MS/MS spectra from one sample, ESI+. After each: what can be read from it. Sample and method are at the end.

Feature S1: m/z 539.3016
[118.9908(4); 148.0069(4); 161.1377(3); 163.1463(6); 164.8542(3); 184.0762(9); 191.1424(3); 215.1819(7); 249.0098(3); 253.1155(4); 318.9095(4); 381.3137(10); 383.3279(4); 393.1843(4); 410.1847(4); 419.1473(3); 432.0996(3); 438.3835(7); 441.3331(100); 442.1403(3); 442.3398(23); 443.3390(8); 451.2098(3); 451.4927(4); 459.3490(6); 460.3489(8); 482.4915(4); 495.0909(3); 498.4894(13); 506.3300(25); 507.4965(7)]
Best ion formula, uncertain: C27H48NaO7S+. RT 7.1 min.

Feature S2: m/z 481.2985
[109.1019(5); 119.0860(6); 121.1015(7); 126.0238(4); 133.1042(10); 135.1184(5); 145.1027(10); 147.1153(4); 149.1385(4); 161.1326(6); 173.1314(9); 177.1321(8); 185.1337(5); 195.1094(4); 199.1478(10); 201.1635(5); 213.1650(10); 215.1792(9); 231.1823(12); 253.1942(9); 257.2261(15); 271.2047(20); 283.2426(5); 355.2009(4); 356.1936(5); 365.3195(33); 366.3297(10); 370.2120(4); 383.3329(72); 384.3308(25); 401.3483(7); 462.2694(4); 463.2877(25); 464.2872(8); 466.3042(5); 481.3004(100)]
Best ion formula, uncertain: C27H45O5S+. This scan alone may not settle the call. RT 7.1 min.

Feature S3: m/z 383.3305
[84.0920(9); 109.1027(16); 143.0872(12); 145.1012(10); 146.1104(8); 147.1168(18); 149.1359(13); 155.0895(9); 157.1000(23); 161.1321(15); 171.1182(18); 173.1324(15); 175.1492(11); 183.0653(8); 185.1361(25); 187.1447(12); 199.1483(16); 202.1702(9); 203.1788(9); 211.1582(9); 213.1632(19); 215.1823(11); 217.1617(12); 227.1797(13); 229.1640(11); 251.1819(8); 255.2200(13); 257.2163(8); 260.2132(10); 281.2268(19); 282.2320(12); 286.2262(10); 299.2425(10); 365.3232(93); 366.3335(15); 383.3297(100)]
Formula candidates: C27H43O+ (score 0.95, explains 49%). If C27H43O+: assigned ions: 365.3232 C27H41+, 281.2268 C21H29+, 227.1797 C17H23+, 199.1483 C15H19+, 175.1492 C13H19+, 171.1182 C13H15+, 147.1168 C11H15+, 145.1012 C11H13+, 143.0872 C11H11+, 109.1027 C8H13+. Mass differences fit H2O to 365.3232. RT 7.1 min.

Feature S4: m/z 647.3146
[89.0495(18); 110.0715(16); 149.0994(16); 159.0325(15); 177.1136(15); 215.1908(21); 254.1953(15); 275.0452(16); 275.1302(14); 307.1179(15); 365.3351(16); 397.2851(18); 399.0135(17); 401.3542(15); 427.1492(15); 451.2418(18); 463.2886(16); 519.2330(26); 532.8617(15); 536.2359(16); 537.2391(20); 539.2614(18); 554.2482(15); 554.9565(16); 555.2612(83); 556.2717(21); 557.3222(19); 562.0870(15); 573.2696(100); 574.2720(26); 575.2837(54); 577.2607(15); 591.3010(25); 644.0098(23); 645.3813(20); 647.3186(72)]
Unassigned. RT 7.1 min.

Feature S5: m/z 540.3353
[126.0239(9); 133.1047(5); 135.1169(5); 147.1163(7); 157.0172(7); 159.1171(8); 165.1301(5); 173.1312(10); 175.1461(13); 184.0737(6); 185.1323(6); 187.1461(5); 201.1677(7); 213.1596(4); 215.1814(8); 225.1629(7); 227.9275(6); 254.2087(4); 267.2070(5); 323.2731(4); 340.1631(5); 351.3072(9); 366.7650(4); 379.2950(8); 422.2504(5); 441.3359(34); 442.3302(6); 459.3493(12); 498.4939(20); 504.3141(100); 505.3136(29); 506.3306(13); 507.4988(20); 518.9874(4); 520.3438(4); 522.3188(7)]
Best ion formula, uncertain: C29H50NO6S+. RT 7.1 min.

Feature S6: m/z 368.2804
[79.0592(2); 81.0703(2) [C6H9+]; 83.0816(2); 85.0292(26) [C4H5O2+]; 86.0316(3); 97.0647(2) [C6H9O+]; 106.0375(2); 111.0470(2); 123.0415(2); 123.1198(4); 129.0565(5); 131.0054(2); 147.0679(4) [C9H9NO+•]; 150.9850(2); 152.9766(2); 163.1598(3); 165.1288(2) [C11H17O+]; 167.9799(2); 171.0354(2); 183.0361(1); 184.9768(2); 189.1641(2) [C14H21+]; 191.1770(2); 275.8232(2); 285.9330(3); 295.1499(2); 302.2238(3); 303.1451(2); 313.0160(2); 326.0442(2); 326.9558(2); 340.9560(2); 341.2394(2); 344.9227(2); 345.8502(2); 368.2796(100) [C21H38NO4+ precursor]]
Best ion formula, uncertain: C21H38NO4+. Confidence 0.83. RT 7.1 min.

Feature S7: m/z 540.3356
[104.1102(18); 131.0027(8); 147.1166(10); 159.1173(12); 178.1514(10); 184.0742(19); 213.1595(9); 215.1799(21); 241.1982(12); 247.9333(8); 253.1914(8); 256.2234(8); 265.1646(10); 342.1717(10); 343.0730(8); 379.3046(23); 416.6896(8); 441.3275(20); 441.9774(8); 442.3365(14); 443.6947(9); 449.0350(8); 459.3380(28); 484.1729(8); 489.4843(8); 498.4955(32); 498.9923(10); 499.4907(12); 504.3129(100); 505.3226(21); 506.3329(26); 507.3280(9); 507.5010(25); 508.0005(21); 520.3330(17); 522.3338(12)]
Best ion formula, uncertain: C29H50NO6S+. RT 7.1 min.

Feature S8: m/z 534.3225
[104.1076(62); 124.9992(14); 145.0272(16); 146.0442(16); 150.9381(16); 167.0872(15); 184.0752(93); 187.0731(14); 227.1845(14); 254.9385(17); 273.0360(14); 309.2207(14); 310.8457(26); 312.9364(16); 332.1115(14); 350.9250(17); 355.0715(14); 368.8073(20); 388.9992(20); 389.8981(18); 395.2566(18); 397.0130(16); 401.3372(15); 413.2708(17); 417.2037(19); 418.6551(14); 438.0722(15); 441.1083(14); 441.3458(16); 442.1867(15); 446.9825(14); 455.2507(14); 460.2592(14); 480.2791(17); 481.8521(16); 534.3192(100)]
Best ion formula, uncertain: C26H49NO8P+. This scan alone may not settle the call. RT 7.1 min.

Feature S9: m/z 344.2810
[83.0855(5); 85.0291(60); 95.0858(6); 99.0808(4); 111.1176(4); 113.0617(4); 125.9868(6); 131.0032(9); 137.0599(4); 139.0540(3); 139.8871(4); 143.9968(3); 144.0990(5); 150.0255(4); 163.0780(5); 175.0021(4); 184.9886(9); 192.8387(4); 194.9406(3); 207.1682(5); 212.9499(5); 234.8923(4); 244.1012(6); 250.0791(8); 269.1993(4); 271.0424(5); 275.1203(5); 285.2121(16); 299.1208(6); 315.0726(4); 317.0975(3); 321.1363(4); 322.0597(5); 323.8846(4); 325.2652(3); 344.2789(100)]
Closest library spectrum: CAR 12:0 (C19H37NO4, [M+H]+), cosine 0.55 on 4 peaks; too weak to name it. Formula candidates: C19H38NO4+ (score 0.12, explains 27%). RT 7.2 min.

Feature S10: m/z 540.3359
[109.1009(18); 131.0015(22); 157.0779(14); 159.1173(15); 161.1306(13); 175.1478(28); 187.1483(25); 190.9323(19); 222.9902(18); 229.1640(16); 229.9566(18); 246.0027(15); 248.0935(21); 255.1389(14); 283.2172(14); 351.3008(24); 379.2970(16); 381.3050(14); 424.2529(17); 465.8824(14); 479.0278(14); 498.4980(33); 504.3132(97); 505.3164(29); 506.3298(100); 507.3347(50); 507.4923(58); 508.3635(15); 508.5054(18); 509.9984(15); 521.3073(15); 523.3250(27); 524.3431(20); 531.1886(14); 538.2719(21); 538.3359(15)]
Best ion formula, uncertain: C29H50NO6S+. This scan alone may not settle the call. RT 7.2 min.

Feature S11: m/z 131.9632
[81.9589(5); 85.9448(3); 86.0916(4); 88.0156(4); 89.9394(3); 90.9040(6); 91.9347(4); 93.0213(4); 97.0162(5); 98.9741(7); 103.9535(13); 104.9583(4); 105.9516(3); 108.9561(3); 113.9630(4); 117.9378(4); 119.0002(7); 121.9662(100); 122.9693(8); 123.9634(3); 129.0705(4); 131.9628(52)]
Likely inorganic or metal-containing ion. Confidence 0.80. RT 7.2 min.

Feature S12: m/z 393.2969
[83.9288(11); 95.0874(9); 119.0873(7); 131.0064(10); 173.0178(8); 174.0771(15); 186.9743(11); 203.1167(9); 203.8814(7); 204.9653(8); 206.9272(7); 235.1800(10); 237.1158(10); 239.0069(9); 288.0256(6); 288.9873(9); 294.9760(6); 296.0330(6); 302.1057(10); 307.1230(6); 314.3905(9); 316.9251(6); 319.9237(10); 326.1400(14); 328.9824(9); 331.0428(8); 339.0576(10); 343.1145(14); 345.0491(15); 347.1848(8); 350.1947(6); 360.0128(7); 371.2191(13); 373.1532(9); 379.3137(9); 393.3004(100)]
Ion formula C22H42NaO4+; adduct and structure open. This ion alone may not settle the call. RT 7.3 min.

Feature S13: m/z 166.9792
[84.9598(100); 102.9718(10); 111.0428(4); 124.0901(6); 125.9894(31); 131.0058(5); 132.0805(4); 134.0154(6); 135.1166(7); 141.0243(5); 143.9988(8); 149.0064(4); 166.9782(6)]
Reads as iron adduct ion (FeC6H7O2+). Confidence 0.90. RT 7.3 min.

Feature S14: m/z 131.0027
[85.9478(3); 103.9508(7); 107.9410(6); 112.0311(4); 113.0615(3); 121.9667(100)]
Likely inorganic or metal-containing ion. Confidence 0.80. RT 7.3 min.

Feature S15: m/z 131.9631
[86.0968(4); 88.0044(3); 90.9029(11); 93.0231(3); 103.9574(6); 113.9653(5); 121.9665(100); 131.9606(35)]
Likely inorganic or metal-containing ion. Confidence 0.80. RT 7.3 min.

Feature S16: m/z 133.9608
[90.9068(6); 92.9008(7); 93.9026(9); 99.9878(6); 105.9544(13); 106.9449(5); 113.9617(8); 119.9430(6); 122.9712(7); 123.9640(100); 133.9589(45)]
Likely inorganic or metal-containing ion. This scan alone may not settle the call. Confidence 0.78. RT 7.3 min.

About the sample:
Source: Mus musculus
Instrument: maXis 4G
Preparation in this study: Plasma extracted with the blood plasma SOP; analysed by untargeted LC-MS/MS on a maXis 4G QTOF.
Group: germ-free mouse
Dataset: Nobel twin study blood plasma
MassIVE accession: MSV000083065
